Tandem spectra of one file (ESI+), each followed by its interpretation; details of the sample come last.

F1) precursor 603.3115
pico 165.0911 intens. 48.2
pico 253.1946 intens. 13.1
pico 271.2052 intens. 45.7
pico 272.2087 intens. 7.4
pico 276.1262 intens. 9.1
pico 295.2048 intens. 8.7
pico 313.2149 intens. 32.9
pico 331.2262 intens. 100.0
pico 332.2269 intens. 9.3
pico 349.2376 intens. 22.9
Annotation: Ranked ion formulas (unconfirmed): C28H47N2O12+ (score 0.23, explains 92%). Eluted at 213 s.

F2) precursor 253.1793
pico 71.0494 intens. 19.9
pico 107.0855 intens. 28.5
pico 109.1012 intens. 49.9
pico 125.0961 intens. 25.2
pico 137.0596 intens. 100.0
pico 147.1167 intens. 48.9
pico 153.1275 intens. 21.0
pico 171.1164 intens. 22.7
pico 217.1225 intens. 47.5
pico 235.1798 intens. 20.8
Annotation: Ion C15H25O3+, likely [M+H]+ of C15H24O3; structure open. Estimated probability 0.82. Eluted at 214 s.
Fragment ions: 71.0494: C4H7O+ | 107.0855: C8H11+ | 109.1012: C8H13+ | 125.0961: C8H13O+ | 137.0596: C8H9O2+ | 147.1167: C11H15+ | 153.1275: C10H17O+ | 171.1164: C13H15+ (loss of C2H10O3)

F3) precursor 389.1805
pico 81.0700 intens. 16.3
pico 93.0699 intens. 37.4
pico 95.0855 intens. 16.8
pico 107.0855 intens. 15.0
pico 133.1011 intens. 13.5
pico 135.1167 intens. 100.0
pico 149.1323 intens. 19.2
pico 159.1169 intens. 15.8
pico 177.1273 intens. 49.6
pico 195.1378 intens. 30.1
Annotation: Ion C18H29O9+, likely [M+H]+ of C18H28O9; structure open. Estimated probability 0.89. Eluted at 215 s.
Fragment ions: 81.0700: C6H9+ | 93.0699: C7H9+ | 95.0855: C7H11+ | 107.0855: C8H11+ | 133.1011: C10H13+ | 135.1167: C10H15+ | 149.1323: C11H17+ | 159.1169: C12H15+ | 177.1273: C12H17O+ | 195.1378: C12H19O2+

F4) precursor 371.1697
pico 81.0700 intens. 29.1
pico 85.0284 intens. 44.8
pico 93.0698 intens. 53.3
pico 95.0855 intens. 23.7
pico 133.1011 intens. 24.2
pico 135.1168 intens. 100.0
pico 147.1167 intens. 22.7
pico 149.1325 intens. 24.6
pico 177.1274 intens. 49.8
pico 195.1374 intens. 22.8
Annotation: Tentative composition C18H27O8+. This ion alone may not settle the call. Estimated probability 0.89. Eluted at 215 s.
Fragment ions: 81.0700: C6H9+ | 85.0284: C4H5O2+ | 93.0698: C7H9+ | 95.0855: C7H11+ | 133.1011: C10H13+ | 135.1168: C10H15+ | 147.1167: C11H15+ | 149.1325: C11H17+ | 177.1274: C12H17O+ | 195.1374: C12H19O2+

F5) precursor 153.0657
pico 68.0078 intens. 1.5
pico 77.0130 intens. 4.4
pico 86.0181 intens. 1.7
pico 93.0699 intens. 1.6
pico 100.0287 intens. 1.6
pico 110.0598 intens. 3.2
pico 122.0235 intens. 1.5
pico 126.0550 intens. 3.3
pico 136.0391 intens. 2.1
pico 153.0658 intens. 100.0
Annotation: Likely N1-Methyl-2-pyridone-5-carboxamide, Cn1cc(C(N)=O)ccc1=O (C7H8N2O2, [M+H]+). Estimated probability 0.85. Eluted at 217 s.
Fragment ions: 77.0130: C4HN2+ (loss of C3H8O2) | 110.0598: C6H8NO+ (loss of HNCO) | 122.0235: C6H4NO2+ (loss of CH5N) | 126.0550: C6H8NO2+ (loss of HCN) | 136.0391: C7H6NO2+ (loss of NH3) | 153.0658: C7H9N2O2+ (precursor)
Chance of each structure for C7H8N2O2 [M+H]+: 85% N1-Methyl-2-pyridone-5-carboxamide, Cn1cc(C(N)=O)ccc1=O | 15% none of these

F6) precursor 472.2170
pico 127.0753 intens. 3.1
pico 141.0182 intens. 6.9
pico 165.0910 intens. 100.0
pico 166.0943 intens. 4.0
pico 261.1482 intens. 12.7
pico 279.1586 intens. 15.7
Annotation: Likely alpha-CEHC glucuronide, Cc1c(C)c2c(c(C)c1OC1OC(C(=O)O)C(O)C(O)C1O)CCC(C)(CCC(=O)O)O2 or a close isomer (C22H30O10, [M+NH4]+). Class: Organooxygen compounds. Estimated probability 0.86. Eluted at 217 s.
Fragment ions: 141.0182: C6H5O4+ | 165.0910: C10H13O2+ | 261.1482: C16H21O3+ | 279.1586: C16H23O4+
Chance of each structure for C22H30O10 [M+NH4]+: 36% alpha-CEHC glucuronide, Cc1c(C)c2c(c(C)c1OC1OC(C(=O)O)C(O)C(O)C1O)CCC(C)(CCC(=O)O)O2 | 64% none of these

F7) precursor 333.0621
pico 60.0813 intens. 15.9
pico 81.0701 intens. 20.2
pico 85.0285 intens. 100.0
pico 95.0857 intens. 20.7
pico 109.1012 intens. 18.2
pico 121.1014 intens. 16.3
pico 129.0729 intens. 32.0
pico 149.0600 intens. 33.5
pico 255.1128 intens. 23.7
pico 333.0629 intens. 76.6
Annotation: [M+Na]+ of C12H14N4O4S; best candidate, uncertain: Sulfadimethoxine, COc1cc(NS(=O)(=O)c2ccc(N)cc2)nc(OC)n1. Class: Benzene and substituted derivatives. This ion alone may not settle the call. Estimated probability 0.55. Eluted at 218 s.
Fragment ions: 60.0813: C3H10N+ | 81.0701: C6H9+ | 85.0285: C4H5O2+ | 95.0857: C7H11+ | 109.1012: C8H13+ | 121.1014: C9H13+ | 149.0600: C9H9O2+ | 333.0629: C12H14N4NaO4S+ (precursor)

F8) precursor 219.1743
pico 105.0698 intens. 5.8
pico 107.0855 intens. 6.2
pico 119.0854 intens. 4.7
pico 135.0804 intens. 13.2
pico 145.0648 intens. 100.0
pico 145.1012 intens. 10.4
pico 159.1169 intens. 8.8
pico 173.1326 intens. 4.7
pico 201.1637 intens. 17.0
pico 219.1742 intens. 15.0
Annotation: The ion is C15H23O+. Much of the strong signal is not assigned to this ion. Eluted at 218 s.

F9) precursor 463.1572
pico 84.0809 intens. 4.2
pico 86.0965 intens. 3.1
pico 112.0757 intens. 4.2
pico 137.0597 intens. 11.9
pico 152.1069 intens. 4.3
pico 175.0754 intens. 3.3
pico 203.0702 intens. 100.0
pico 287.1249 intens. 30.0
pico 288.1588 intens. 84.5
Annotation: Ion C21H28NaO10+, likely [M+Na]+ of C21H28O10; structure open. A better scan would help confirm this. Estimated probability 0.75. Eluted at 219 s.
Fragment ions: 137.0597: C8H9O2+ | 203.0702: C12H11O3+ | 287.1249: C15H20NaO4+

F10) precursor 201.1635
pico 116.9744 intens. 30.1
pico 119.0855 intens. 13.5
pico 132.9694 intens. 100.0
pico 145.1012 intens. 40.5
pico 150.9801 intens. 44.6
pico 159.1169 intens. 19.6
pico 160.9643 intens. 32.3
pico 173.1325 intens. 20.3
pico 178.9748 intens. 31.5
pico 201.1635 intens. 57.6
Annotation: The ion is C15H21+. Much of the strong signal is not assigned to this ion. Eluted at 219 s.

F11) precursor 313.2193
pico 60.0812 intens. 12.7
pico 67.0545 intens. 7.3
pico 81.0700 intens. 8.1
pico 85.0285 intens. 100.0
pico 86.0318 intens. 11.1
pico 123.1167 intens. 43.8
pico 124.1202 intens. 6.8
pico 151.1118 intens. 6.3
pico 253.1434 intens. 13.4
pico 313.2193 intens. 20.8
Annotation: Tentative composition C17H30NO4+. The selected precursor is its M+1 isotope peak. Estimated probability 0.57. Eluted at 219 s.

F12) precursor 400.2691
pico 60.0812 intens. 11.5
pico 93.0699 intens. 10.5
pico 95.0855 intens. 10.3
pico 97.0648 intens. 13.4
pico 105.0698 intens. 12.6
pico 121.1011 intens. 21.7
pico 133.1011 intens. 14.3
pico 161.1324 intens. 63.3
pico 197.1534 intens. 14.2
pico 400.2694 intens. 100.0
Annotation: A weak lead: CAR 14:2;O2, C21H37NO6, [M+H]+. Estimated probability 0.59. Eluted at 219 s.
Fragment ions: 60.0812: C3H10N+ | 93.0699: C7H9+ | 95.0855: C7H11+ | 97.0648: C6H9O+ | 105.0698: C8H9+ | 121.1011: C9H13+ | 133.1011: C10H13+ | 161.1324: C12H17+ | 197.1534: C12H21O2+ | 400.2694: C21H38NO6+ (precursor)

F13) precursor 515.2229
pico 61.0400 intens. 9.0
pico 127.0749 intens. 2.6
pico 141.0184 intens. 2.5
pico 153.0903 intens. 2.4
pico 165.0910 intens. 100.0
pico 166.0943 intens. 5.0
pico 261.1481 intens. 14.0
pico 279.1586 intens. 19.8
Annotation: Ranked ion formulas (unconfirmed): C23H35N2O11+ (score 0.48, explains 97%). Eluted at 220 s.

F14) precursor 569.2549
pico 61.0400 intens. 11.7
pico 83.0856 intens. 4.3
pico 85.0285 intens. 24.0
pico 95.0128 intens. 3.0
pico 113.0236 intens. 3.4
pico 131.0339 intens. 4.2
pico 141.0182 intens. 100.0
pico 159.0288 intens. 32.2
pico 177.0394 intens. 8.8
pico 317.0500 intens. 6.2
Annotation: Low-mass fragments fit 159.0288 C6H7O5+, 141.0182 C6H5O4+, 85.0285 C4H5O2+. Eluted at 220 s.

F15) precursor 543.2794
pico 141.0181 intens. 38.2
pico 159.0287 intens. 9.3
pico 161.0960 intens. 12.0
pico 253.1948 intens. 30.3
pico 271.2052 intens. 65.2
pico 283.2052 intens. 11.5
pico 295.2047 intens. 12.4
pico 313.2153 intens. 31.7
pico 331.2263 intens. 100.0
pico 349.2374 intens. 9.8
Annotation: Tentatively Cortolone-3-glucuronide, CC12CC(OC3OC(C(=O)O)C(O)C(O)C3O)CCC1CCC1C2C(=O)CC2(C)C1CCC2(O)C(O)CO or a related isomer (C27H42O11, [M+H]+). Class: Steroids and steroid derivatives. Estimated probability 0.50. Eluted at 221 s.
Fragment ions: 141.0181: C6H5O4+ | 159.0287: C6H7O5+ | 161.0960: C11H13O+ | 253.1948: C19H25+ | 271.2052: C19H27O+ | 283.2052: C20H27O+ | 295.2047: C21H27O+ | 313.2153: C21H29O2+ | 331.2263: C21H31O3+ | 349.2374: C21H33O4+
Chance of each structure for C27H42O11 [M+H]+: 16% CC12CCC(OC3OC(C(=O)O)C(O)C(O)C3O)CC1CCC1C2C(=O)CC2(C)C1CCC2(O)C(O)CO | 7% Cortolone-3-glucuronide, CC12CC(OC3OC(C(=O)O)C(O)C(O)C3O)CCC1CCC1C2C(=O)CC2(C)C1CCC2(O)C(O)CO | 4% CC12CCC(O)CC1CCC1C2C(O)CC2(C)C1CCC2(O)C(=O)COC1OC(C(=O)O)C(O)C(O)C1O | 73% none of these

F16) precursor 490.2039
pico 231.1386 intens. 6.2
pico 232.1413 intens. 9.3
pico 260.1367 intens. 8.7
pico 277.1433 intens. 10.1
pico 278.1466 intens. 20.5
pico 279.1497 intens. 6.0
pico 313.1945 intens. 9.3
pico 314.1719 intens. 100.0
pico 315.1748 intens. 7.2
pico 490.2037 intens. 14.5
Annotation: Tentative composition C20H37KNO10+. This ion alone may not settle the call. Estimated probability 0.84. Eluted at 221 s.
Fragment ions: 231.1386: C15H19O2+ | 314.1719: C14H29KNO4+ | 490.2037: C20H37KNO10+ (precursor)

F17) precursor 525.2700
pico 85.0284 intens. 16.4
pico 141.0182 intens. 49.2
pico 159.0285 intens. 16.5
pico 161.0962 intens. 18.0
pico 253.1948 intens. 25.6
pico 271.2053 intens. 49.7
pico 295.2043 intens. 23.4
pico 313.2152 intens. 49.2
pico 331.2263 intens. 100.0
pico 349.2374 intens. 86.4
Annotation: Tentatively CC12CC(=O)C3C(CCC4CC(O)CCC43C)C1CCC2C(=O)COC1OC(C(=O)O)C(O)C(O)C1O or a related isomer (C27H40O10, [M+H]+). Class: Steroids and steroid derivatives. Estimated probability 0.51. Eluted at 222 s.
Fragment ions: 85.0284: C4H5O2+ | 141.0182: C6H5O4+ | 159.0285: C6H7O5+ | 161.0962: C11H13O+ | 253.1948: C19H25+ | 271.2053: C19H27O+ | 295.2043: C21H27O+ | 313.2152: C21H29O2+ | 331.2263: C21H31O3+ | 349.2374: C21H33O4+
Chance of each structure for C27H40O10 [M+H]+: 28% CC12CC(=O)C3C(CCC4CC(O)CCC43C)C1CCC2C(=O)COC1OC(C(=O)O)C(O)C(O)C1O | 72% none of these

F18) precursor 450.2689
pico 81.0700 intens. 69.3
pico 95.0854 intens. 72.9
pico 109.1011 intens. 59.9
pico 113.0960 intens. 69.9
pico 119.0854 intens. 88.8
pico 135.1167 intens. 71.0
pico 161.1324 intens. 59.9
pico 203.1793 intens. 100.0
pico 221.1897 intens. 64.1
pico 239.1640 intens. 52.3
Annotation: Ion C21H40NO9+, likely [M+NH4]+ of C21H36O9; structure open. Estimated probability 0.79. Eluted at 223 s.
Fragment ions: 81.0700: C6H9+ | 95.0854: C7H11+ | 109.1011: C8H13+ | 113.0960: C7H13O+ | 119.0854: C9H11+ | 135.1167: C10H15+ | 161.1324: C12H17+ | 203.1793: C15H23+ | 221.1897: C15H25O+ | 239.1640: C14H23O3+

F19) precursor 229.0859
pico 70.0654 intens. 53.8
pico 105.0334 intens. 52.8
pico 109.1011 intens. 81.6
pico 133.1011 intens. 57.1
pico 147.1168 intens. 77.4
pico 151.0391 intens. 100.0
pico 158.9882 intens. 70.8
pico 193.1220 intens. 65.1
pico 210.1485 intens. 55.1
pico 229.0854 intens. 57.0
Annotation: Mass differences fit C6H6 to 151.0391. Low-mass fragments fit 70.0654 C4H8N+. Eluted at 223 s.

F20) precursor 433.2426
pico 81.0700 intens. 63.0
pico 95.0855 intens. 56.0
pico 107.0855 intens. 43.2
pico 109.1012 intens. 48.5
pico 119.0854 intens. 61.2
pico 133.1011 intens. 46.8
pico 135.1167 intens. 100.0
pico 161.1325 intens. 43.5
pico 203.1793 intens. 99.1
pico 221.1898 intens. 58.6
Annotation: Ion C21H37O9+, likely [M+H]+ of C21H36O9; structure open. Estimated probability 0.84. Eluted at 223 s.
Fragment ions: 81.0700: C6H9+ | 95.0855: C7H11+ | 107.0855: C8H11+ | 109.1012: C8H13+ | 119.0854: C9H11+ | 133.1011: C10H13+ | 135.1167: C10H15+ | 161.1325: C12H17+ | 203.1793: C15H23+ | 221.1898: C15H25O+

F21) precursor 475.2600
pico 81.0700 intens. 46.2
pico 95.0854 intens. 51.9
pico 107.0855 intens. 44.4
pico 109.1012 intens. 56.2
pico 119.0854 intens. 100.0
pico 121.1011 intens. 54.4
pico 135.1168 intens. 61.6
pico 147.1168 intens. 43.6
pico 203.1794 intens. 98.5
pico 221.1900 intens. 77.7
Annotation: Low-mass fragments fit 147.1168 C11H15+, 135.1168 C10H15+, 121.1011 C9H13+, 119.0854 C9H11+, 109.1012 C8H13+, 107.0855 C8H11+, 95.0854 C7H11+, 81.0700 C6H9+. Eluted at 224 s.

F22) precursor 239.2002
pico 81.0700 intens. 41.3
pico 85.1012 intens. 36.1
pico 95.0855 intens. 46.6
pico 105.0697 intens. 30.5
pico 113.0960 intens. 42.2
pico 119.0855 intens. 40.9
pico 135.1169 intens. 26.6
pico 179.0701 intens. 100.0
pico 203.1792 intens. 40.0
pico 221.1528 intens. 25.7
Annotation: Ion C15H27O2+, likely [M+H]+ of C15H26O2; structure open. Estimated probability 0.77. Eluted at 224 s.
Fragment ions: 81.0700: C6H9+ | 85.1012: C6H13+ | 95.0855: C7H11+ | 105.0697: C8H9+ | 113.0960: C7H13O+ | 119.0855: C9H11+ | 135.1169: C10H15+ | 203.1792: C15H23+ (loss of 2 H2O)

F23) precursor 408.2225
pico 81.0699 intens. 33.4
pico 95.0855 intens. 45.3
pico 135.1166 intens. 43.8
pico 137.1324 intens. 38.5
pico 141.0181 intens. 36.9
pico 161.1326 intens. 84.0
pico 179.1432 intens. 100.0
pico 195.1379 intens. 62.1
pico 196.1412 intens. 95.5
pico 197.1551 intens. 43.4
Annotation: Ion C18H34NO9+, likely [M+NH4]+ of C18H30O9; structure open. A better scan would help confirm this. Estimated probability 0.91. Eluted at 224 s.
Fragment ions: 81.0699: C6H9+ | 95.0855: C7H11+ | 135.1166: C10H15+ | 137.1324: C10H17+ | 141.0181: C6H5O4+ | 161.1326: C12H17+ | 179.1432: C12H19O+ | 195.1379: C12H19O2+

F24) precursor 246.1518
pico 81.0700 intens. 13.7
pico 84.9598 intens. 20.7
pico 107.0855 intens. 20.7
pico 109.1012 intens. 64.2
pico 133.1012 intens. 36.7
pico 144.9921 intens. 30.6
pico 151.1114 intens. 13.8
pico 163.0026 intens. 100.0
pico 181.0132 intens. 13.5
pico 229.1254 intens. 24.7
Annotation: Ion C12H24NO2S+, likely [M+NH4]+ of C12H20O2S; structure open. Estimated probability 0.77. Eluted at 224 s.
Fragment ions: 81.0700: C6H9+ | 107.0855: C8H11+ | 109.1012: C8H13+ | 133.1012: C10H13+ | 151.1114: C10H15O+ (loss of C2H9NOS) | 229.1254: C12H21O2S+ (loss of NH3)

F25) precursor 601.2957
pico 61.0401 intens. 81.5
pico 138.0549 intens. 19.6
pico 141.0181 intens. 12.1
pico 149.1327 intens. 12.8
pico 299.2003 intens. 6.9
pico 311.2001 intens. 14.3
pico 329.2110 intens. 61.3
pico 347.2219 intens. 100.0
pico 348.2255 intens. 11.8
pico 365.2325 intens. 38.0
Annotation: Low-mass fragments fit 149.1327 C11H17+, 138.0549 C7H8NO2+. Ranked ion formulas (unconfirmed): C28H45N2O12+ (score 0.45, explains 97%). Eluted at 225 s.

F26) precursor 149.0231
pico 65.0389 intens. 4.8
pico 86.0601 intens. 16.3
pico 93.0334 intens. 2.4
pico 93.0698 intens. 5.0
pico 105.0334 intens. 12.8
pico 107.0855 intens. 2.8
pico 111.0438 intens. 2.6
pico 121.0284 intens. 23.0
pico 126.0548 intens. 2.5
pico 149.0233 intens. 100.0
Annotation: The ion is C8H5O3+. A better scan would help confirm this. Estimated probability 0.98. Eluted at 226 s.
Fragment ions: 65.0389: C5H5+ (loss of C3O3) | 93.0334: C6H5O+ (loss of C2O2) | 105.0334: C7H5O+ (loss of CO2) | 121.0284: C7H5O2+ (loss of CO) | 149.0233: C8H5O3+ (precursor)

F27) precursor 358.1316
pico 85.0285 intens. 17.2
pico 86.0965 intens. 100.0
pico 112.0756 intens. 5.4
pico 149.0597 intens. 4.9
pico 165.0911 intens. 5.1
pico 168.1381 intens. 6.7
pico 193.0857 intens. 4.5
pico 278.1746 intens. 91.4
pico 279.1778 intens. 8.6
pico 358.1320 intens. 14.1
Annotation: Tentatively Desmethyltetrahydropiperine sulfate, O=C(CCCCc1ccc(O)c(OS(=O)(=O)O)c1)N1CCCCC1 or a related isomer (C16H23NO6S, [M+H]+). Estimated probability 0.51. Eluted at 227 s.
Fragment ions: 85.0285: C4H5O2+ | 86.0965: C5H12N+ | 112.0756: C6H10NO+ | 149.0597: C9H9O2+ | 165.0911: C10H13O2+ | 168.1381: C10H18NO+ | 193.0857: C11H13O3+ | 278.1746: C16H24NO3+ (loss of SO3) | 358.1320: C16H24NO6S+ (precursor)
Chance of each structure for C16H23NO6S [M+H]+: 42% Desmethyltetrahydropiperine sulfate, O=C(CCCCc1ccc(O)c(OS(=O)(=O)O)c1)N1CCCCC1 | 4% O=C(CCCCc1ccc(OS(=O)(=O)O)c(O)c1)N1CCCCC1 (in silico) | 54% none of these

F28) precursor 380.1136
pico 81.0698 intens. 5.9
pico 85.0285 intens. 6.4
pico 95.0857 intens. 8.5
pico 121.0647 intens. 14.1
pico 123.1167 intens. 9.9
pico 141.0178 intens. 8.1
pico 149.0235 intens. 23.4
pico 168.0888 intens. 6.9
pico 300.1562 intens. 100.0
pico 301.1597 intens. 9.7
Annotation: Ion C16H23NNaO6S+, likely [M+Na]+ of C16H23NO6S; structure open. This ion alone may not settle the call. Estimated probability 0.90. Eluted at 228 s.
Fragment ions: 81.0698: C6H9+ | 85.0285: C4H5O2+ | 95.0857: C7H11+ | 121.0647: C8H9O+ | 123.1167: C9H15+ | 141.0178: C6H5O4+ | 149.0235: C8H5O3+ | 300.1562: C16H23NNaO3+ (loss of SO3)

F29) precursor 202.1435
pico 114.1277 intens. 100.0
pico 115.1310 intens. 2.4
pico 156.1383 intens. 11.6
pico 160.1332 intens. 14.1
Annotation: Likely N-Acetylaminooctanoic acid, CCCCCCC(NC(C)=O)C(=O)O (C10H19NO3, [M+H]+). Class: Carboxylic acids and derivatives. Estimated probability 0.73. Eluted at 228 s.
Fragment ions: 114.1277: C7H16N+ (loss of C3H4O3) | 156.1383: C9H18NO+ (loss of CH2O2) | 160.1332: C8H18NO2+ (loss of C2H2O)
Chance of each structure for C10H19NO3 [M+H]+: 73% N-Acetylaminooctanoic acid, CCCCCCC(NC(C)=O)C(=O)O | 27% none of these

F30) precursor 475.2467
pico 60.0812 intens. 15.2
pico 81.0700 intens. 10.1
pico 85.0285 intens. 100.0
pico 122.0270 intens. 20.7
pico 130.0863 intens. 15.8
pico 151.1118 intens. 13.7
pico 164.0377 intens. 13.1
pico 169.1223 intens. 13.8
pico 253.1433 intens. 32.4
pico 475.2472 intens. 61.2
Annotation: Ion C22H39N2O7S+, likely [M+H]+ of C22H38N2O7S; structure open. Estimated probability 0.79. Eluted at 228 s.
Fragment ions: 60.0812: C3H10N+ | 81.0700: C6H9+ | 85.0285: C4H5O2+ | 122.0270: C3H8NO2S+ | 130.0863: C6H12NO2+ | 151.1118: C10H15O+ | 164.0377: C5H10NO3S+ | 169.1223: C10H17O2+ | 253.1433: C14H21O4+ | 475.2472: C22H39N2O7S+ (precursor)
Chance of each structure for C22H38N2O7S [M+H]+: 15% CCCCCC=CC(CC(=O)OC(CC(=O)[O-])C[N+](C)(C)C)SCC(NC(C)=O)C(=O)O (in silico) | 85% none of these

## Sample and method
Organism or sample type: Homo sapiens
Mass spectrometer: Q Exactive
Preparation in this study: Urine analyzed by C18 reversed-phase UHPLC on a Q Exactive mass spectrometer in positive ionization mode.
Clinical group: healthy
Material: urine
Method: C18 RP-UHPLC positive mode, Q Exactive
Project: SEED Grants - - Urine
